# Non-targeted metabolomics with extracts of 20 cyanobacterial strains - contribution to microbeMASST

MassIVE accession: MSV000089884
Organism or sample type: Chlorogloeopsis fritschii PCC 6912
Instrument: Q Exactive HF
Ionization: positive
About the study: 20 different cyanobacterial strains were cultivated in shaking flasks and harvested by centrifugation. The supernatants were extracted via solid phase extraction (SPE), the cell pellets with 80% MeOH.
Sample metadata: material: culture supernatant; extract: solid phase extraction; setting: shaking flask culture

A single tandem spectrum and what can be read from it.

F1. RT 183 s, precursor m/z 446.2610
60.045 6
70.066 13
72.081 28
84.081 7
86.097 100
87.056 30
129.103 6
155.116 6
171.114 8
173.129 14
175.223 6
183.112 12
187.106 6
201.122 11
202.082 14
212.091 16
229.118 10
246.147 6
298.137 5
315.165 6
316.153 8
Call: Tentative composition C19H36N5O7+. The call may need more than this one scan.
Assigned peaks: 298.137 C8H20N5O7+; 229.118 C10H17N2O4+; 202.082 C7H12N3O4+; 183.112 C9H15N2O2+; 173.129 C8H17N2O2+; 171.114 C8H15N2O2+; 129.103 C6H13N2O+; 87.056 C3H7N2O+; 86.097 C5H12N+; 84.081 C5H10N+; 72.081 C4H10N+; 70.066 C4H8N+; 60.045 C2H6NO+
